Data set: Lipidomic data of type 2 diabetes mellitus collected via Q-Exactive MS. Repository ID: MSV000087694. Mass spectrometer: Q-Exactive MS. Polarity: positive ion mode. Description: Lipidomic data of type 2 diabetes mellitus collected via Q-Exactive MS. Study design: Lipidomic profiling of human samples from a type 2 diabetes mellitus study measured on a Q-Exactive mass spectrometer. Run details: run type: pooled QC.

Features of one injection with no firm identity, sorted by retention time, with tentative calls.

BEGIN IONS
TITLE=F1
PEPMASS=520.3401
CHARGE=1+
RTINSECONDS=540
520.334 295
503.305 591
410.420 55
341.673 54
262.980 49
195.036 196
184.073 194 C5H15NO4P+
177.112 87
155.989 52
150.149 46
133.086 524
116.968 107
104.107 102 C5H14NO+
95.086 54 C7H11+
92.022 247
89.060 999
86.097 58 C5H12N+
82.066 50 C5H8N+
81.071 76 C6H9+
74.097 434 C4H12N+
60.082 92 C3H10N+
59.061 116
END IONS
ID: Best ion formula, uncertain: C26H51NO7P+. This spectrum alone may not be enough to confirm it. (p = 0.61)

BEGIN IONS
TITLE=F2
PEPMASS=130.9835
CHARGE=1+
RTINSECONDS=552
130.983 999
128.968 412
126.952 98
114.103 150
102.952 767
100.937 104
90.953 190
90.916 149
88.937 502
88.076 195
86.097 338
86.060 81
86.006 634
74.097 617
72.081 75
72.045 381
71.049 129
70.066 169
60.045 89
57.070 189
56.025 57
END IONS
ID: Mass differences fit C2H4 to 102.952, C3H6 to 88.937.

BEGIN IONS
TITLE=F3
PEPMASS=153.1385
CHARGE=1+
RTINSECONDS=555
153.138 999 precursor
138.115 8
124.099 36
116.968 115
112.095 9
111.092 115 C6H11N2+ loss of C3H6
98.097 26 C6H12N+ loss of C3H5N
92.932 38
85.076 6 C4H9N2+ loss of C5H8
70.066 10 C4H8N+ loss of C5H9N
68.050 10 C4H6N+ loss of C5H11N
END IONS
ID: The ion is C9H17N2+. (p = 0.99)

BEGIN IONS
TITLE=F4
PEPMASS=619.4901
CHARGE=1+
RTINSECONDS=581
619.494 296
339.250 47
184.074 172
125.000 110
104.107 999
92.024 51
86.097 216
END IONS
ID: A weak lead: PC O-26:0, C34H70NO7P, [M+H-H2O]+. What was isolated is the M+1 isotope of that ion. (p = 0.59)

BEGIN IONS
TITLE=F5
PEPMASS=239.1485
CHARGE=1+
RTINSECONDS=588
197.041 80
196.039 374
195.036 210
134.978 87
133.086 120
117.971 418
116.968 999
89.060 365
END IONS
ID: Small ions: 133.086 C6H13O3+, 89.060 C4H9O2+. Commonly read as 89.060 (polyethylene glycol unit), though other structures fit.

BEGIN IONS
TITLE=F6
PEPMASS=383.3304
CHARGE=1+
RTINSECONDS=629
383.331 999 precursor
157.101 25 C12H13+
147.080 17 C10H11O+
135.116 26
121.101 19 C9H13+
116.967 16
107.050 27 C7H7O+
103.076 41
97.101 23 C7H13+
95.086 68 C7H11+
93.070 21 C7H9+
92.021 128
87.044 21
83.086 22 C6H11+
81.070 259 C6H9+
79.054 22 C6H7+
69.071 21 C5H9+
59.050 26 C3H7O+
END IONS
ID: C27H43O+; most likely C27H42O as [M+H]+. No structure assigned. (p = 0.72).
Chance of each structure for C27H42O [M+H]+: 3,5-cholestadien-7-one, CC(C)CCCC(C)C1CCC2C3C(=O)C=C4C=CCCC4(C)C3CCC12C, p=38% | CC(C)CCCC(C)C1CCC2C3=CC=C4CC(=O)CCC4(C)C3CCC21C, p=13% | CC(C)CCCC(C)C1CCC2C3C(C=O)=C4C=CCCC4(C)C3CCC12C, p=6% | CC(C)CCCC(C)C1CCC2C3CC(=O)C4=CC=CCC4(C)C3CCC12C, p=3% | none of these, p=40%

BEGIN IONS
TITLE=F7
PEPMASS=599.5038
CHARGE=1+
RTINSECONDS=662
599.503 999 precursor
313.273 510
239.237 36 C16H31O+
203.179 72 C15H23+
157.101 42 C12H13+
147.117 42 C11H15+
145.101 42 C11H13+
137.132 21 C10H17+
133.101 95 C10H13+
131.086 80 C10H11+
129.070 21 C10H9+
123.117 52 C9H15+
121.102 62 C9H13+
119.086 158 C9H11+
117.070 79 C9H9+
109.101 169 C8H13+
107.086 89 C8H11+
105.070 195 C8H9+
97.102 63 C7H13+
97.065 39 C6H9O+
95.086 374 C7H11+
93.070 156 C7H9+
91.055 373 C7H7+
89.060 21
85.102 173 C6H13+
83.086 135 C6H11+
81.070 289 C6H9+
79.055 172 C6H7+
71.086 314 C5H11+
69.071 135 C5H9+
67.055 289 C5H7+
57.071 296 C4H9+
55.055 54 C4H7+
END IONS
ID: Best ion formula, uncertain: C39H67O4+. (p = 0.54)

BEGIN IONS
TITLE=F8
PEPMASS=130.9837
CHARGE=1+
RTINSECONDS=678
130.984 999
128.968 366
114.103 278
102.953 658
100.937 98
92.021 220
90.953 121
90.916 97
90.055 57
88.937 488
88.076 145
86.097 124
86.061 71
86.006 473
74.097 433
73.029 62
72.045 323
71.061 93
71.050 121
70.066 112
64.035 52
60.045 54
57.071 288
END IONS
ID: Mass differences fit C2H4 to 102.953, C3H6 to 88.937.

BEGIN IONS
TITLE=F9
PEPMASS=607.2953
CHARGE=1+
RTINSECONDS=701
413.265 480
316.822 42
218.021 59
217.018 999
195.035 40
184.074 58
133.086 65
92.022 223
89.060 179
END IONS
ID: Small ions: 133.086 C6H13O3+, 89.060 C4H9O2+. Commonly read as 89.060 (polyethylene glycol unit), though other structures fit.

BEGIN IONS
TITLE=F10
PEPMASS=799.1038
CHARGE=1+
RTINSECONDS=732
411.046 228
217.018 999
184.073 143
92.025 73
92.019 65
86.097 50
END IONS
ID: Small ions: 92.025 C4H2N3+, 86.097 C5H12N+.

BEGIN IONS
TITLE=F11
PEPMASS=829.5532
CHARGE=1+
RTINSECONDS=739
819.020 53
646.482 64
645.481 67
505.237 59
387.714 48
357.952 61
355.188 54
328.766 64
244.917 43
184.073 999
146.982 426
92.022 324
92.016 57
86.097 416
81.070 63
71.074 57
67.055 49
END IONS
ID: Best ion formula, uncertain: C46H80NNaO8P+. What was isolated is the M+1 isotope of that ion. (p = 0.66)

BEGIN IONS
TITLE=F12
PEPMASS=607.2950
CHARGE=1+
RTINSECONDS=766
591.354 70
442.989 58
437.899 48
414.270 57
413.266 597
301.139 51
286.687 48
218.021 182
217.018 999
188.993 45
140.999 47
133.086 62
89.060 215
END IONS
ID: Small ions: 133.086 C6H13O3+, 89.060 C4H9O2+. Commonly read as 89.060 (polyethylene glycol unit), though other structures fit.

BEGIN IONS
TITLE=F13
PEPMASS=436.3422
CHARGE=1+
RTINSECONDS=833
285.024 56
279.160 73 C16H23O4+
236.190 51
167.033 128 C8H7O4+
149.023 999 C8H5O3+
92.023 477
71.086 116 C5H11+
57.071 90 C4H9+
END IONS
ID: C26H46NO4+; most likely C26H42O4 as [M+NH4]+. No structure assigned. (p = 0.89).
Chance of each structure for C26H42O4 [M+NH4]+: Dinonyl phthalate, CCCCCCCCCOC(=O)c1ccccc1C(=O)OCCCCCCCCC, p=11% | Octyl decyl phthalate, CCCCCCCCCCOC(=O)c1ccccc1C(=O)OCCCCCCCC, p=5% | 1-O-heptyl 2-O-undecyl benzene-1,2-dicarboxylate, CCCCCCCCCCCOC(=O)c1ccccc1C(=O)OCCCCCCC, p=4% | bis(2-ethylheptyl) benzene-1,2-dicarboxylate, CCCCCC(CC)COC(=O)c1ccccc1C(=O)OCC(CC)CCCCC, p=3% | none of these, p=77%

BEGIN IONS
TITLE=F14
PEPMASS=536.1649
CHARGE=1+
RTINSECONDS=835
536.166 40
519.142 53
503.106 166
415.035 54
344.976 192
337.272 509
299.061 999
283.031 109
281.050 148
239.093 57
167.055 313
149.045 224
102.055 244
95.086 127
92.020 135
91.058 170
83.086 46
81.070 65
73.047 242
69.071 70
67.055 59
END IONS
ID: Small ions: 149.045 C5H9O5+, 102.055 C4H8NO2+, 95.086 C7H11+, 81.070 C6H9+, 69.071 C5H9+, 67.055 C5H7+.

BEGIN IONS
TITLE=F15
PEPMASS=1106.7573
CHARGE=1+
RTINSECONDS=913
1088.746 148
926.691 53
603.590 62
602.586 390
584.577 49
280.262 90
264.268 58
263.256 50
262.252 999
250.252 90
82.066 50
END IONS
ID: C58H108NO18+; most likely C58H107NO18 as [M+H]+. No structure assigned.
